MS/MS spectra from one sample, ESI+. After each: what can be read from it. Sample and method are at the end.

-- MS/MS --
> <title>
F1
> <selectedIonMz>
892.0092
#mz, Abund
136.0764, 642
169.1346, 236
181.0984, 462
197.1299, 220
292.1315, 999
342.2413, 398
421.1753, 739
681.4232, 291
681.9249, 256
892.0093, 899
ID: No annotation. Retention time: 4.3 min.

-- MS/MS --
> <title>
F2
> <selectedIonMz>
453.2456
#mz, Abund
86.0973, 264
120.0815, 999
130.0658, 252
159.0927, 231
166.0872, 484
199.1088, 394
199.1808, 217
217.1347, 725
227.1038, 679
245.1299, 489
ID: Low-mass fragments fit 130.0658 C9H8N+, 86.0973 C5H12N+. Commonly read as 130.0658 (indole methylene), 86.0973 (leucine or isoleucine immonium), though other structures fit. Retention time: 4.1 min.

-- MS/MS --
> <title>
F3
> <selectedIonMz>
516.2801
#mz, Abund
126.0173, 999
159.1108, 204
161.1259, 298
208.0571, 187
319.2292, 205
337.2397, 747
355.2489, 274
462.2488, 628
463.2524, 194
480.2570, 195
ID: Mass differences fit 2 H2O to 480.2570, 3 H2O to 462.2488. Retention time: 4.0 min.

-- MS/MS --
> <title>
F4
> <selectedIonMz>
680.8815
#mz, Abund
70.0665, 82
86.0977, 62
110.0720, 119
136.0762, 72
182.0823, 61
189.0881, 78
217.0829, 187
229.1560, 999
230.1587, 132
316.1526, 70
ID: Low-mass fragments fit 86.0977 C5H12N+, 70.0665 C4H8N+. Retention time: 4.2 min.

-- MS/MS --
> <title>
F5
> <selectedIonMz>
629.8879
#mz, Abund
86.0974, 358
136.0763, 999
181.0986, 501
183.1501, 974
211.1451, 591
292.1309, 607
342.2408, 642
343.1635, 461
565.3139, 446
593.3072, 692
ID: Low-mass fragments fit 86.0974 C5H12N+. Commonly read as 86.0974 (leucine or isoleucine immonium), though other structures fit. Retention time: 4.4 min.

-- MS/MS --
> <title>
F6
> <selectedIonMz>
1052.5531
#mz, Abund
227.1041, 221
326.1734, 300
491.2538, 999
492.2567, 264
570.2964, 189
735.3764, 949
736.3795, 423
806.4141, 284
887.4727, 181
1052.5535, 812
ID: [M+H]+ of C55H73N9O12; a weak lead is CC(NC(=O)C(NC(=O)C(N)Cc1ccccc1)C(C)C)C(=O)N1CCCC1C(=O)NC(Cc1ccccc1)C(=O)N1CCCC1C(=O)NC(CCC(=O)O)C(=O)NC(C(=O)NC(Cc1ccccc1)C(=O)O)C(C)C or something close to it. (p = 0.67). Retention time: 4.4 min.
Structure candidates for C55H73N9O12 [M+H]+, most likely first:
- CC(NC(=O)C(NC(=O)C(N)Cc1ccccc1)C(C)C)C(=O)N1CCCC1C(=O)NC(Cc1ccccc1)C(=O)N1CCCC1C(=O)NC(CCC(=O)O)C(=O)NC(C(=O)NC(Cc1ccccc1)C(=O)O)C(C)C (0.67)
- other (0.33)

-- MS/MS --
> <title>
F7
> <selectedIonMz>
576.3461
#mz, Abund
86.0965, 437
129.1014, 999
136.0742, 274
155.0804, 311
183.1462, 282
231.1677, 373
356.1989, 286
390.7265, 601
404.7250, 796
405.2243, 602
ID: Low-mass fragments fit 86.0965 C5H12N+. Commonly read as 86.0965 (leucine or isoleucine immonium), though other structures fit. Retention time: 4.1 min.

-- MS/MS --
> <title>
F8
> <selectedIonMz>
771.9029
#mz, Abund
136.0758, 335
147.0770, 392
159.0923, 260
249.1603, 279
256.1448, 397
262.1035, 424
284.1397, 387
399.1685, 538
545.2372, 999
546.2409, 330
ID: Unassigned. Retention time: 4.1 min.

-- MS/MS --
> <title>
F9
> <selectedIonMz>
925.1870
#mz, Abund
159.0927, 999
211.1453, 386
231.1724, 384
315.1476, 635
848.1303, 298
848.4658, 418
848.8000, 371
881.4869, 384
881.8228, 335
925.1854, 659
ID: No confident match or formula. Retention time: 4.4 min.

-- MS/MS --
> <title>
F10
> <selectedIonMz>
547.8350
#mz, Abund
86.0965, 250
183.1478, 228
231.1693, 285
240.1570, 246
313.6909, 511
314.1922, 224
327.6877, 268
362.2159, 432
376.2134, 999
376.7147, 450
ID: Low-mass fragments fit 86.0965 C5H12N+. Commonly read as 86.0965 (leucine or isoleucine immonium), though other structures fit. Retention time: 4.1 min.

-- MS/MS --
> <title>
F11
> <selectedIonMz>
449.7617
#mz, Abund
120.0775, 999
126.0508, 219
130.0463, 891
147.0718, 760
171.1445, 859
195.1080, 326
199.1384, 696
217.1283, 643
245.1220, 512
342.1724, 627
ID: Not annotated. Retention time: 4.0 min.

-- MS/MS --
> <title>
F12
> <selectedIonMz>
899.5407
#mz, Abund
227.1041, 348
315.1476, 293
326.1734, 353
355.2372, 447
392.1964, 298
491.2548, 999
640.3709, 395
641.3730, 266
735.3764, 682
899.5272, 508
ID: No confident match or formula. Retention time: 4.1 min.

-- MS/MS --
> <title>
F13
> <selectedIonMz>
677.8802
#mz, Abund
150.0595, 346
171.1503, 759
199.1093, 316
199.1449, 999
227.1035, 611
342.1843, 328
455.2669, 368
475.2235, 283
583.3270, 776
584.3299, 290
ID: Unknown. Retention time: 4.4 min.

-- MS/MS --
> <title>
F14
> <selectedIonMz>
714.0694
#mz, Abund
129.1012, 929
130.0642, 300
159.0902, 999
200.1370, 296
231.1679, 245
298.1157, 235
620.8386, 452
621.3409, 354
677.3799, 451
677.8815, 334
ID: Unknown. Retention time: 4.1 min.

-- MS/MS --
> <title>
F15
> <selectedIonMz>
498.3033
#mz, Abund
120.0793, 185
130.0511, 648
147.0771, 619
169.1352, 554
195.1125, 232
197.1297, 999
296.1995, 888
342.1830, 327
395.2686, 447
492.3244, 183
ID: Unassigned. Retention time: 4.2 min.

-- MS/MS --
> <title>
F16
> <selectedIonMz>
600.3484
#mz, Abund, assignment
86.0975, 140, C5H12N+
120.0814, 365, 
129.1031, 251, 
132.1024, 202, C6H14NO2+
136.0764, 999, C8H10NO+
183.1503, 387, C10H19N2O+
211.1453, 171, C11H19N2O2+
244.1310, 132, C10H18N3O4+
339.2054, 261, 
591.3173, 154, 
ID: Best ion formula, uncertain: C31H46N5O7+. Another ion of the same compound would help confirm this. (p = 0.52). Retention time: 4.2 min.

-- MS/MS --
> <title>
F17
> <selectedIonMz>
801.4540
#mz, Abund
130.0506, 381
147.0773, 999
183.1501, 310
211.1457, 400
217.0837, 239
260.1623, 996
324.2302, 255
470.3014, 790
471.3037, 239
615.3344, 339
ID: Low-mass fragments fit 130.0506 C5H8NO3+. Retention time: 4.3 min.

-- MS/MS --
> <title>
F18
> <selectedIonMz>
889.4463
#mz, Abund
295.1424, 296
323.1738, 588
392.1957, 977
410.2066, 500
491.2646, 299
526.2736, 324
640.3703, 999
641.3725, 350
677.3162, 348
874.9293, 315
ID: No annotation. Retention time: 4.2 min.

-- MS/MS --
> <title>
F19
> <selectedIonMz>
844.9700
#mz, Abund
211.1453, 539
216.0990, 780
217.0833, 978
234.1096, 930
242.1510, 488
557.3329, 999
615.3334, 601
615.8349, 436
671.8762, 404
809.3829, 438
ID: Unknown. Retention time: 4.3 min.

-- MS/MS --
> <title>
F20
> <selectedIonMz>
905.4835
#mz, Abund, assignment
136.0765, 264, C8H10NO+
182.0827, 315, C9H12NO3+
227.1037, 425, 
326.1727, 441, 
491.2527, 999, 
492.2560, 344, 
515.3549, 263, 
735.3758, 621, 
736.3785, 303, 
905.4825, 351, C46H65N8O11+ (precursor)
ID: [M+H]+ of C46H64N8O11; probably CC(NC(=O)C(N)C(C)C)C(=O)N1CCCC1C(=O)NC(Cc1ccccc1)C(=O)N1CCCC1C(=O)NC(CCC(=O)O)C(=O)NC(C(=O)NC(Cc1ccccc1)C(=O)O)C(C)C or a near isomer. Class: Carboxylic acids and derivatives. (p = 0.74). Retention time: 4.2 min.
Structure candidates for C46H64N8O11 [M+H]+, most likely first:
- CC(NC(=O)C(N)C(C)C)C(=O)N1CCCC1C(=O)NC(Cc1ccccc1)C(=O)N1CCCC1C(=O)NC(CCC(=O)O)C(=O)NC(C(=O)NC(Cc1ccccc1)C(=O)O)C(C)C (0.74)
- other (0.26)

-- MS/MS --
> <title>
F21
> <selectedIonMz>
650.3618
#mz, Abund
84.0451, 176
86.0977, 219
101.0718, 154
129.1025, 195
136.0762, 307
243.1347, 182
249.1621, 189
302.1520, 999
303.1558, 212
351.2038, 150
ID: Low-mass fragments fit 101.0718 C4H9N2O+, 86.0977 C5H12N+, 84.0451 C4H6NO+. Commonly read as 86.0977 (leucine or isoleucine immonium), 84.0451 (glutamate or glutamine fragment), though other structures fit. Retention time: 4.2 min.

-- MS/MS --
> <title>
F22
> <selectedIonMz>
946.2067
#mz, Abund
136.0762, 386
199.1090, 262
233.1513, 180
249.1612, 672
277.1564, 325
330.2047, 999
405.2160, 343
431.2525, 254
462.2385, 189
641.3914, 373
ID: Unknown. Retention time: 4.2 min.

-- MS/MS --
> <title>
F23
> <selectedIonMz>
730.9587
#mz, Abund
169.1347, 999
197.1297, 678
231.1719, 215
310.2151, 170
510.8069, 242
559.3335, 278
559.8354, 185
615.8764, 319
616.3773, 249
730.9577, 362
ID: Unknown. Retention time: 4.4 min.

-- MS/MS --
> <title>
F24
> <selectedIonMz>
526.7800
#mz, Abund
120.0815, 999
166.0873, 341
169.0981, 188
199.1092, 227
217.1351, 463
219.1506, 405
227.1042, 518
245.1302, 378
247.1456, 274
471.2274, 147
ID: Not annotated. Retention time: 4.4 min.

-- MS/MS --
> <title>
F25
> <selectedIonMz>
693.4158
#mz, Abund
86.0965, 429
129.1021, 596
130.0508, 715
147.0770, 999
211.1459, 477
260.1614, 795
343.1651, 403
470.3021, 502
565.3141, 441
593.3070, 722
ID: Low-mass fragments fit 130.0508 C5H8NO3+, 86.0965 C5H12N+. Commonly read as 86.0965 (leucine or isoleucine immonium), though other structures fit. Retention time: 4.3 min.

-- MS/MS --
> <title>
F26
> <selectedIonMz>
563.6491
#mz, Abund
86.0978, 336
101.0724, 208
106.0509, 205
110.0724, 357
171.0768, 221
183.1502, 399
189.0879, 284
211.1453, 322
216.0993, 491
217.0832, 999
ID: Low-mass fragments fit 101.0724 C4H9N2O+, 86.0978 C5H12N+. Commonly read as 86.0978 (leucine or isoleucine immonium), though other structures fit. Retention time: 4.3 min.

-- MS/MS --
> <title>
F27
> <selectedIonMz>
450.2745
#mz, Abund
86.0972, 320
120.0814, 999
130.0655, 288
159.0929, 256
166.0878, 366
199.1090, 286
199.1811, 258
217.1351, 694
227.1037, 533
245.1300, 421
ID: Low-mass fragments fit 130.0655 C9H8N+, 86.0972 C5H12N+. Commonly read as 130.0655 (indole methylene), 86.0972 (leucine or isoleucine immonium), though other structures fit. Retention time: 4.1 min.

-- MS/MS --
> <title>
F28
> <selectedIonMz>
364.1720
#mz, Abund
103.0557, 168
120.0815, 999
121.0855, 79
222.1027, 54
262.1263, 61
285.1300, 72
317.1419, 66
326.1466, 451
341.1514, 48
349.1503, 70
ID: Low-mass fragments fit 103.0557 C8H7+. Retention time: 4.4 min.

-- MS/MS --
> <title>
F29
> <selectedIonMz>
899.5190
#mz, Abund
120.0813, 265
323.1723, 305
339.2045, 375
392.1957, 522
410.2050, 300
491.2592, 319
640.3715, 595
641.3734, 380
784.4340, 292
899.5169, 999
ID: No confident match or formula. Retention time: 4.2 min.

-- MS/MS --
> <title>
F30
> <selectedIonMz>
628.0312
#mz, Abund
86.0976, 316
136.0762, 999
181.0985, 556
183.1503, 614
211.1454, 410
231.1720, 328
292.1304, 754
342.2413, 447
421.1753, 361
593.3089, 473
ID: Low-mass fragments fit 86.0976 C5H12N+. Commonly read as 86.0976 (leucine or isoleucine immonium), though other structures fit. Retention time: 4.4 min.

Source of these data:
Sample origin: Mus musculus
Mass spectrometer: impact
Method: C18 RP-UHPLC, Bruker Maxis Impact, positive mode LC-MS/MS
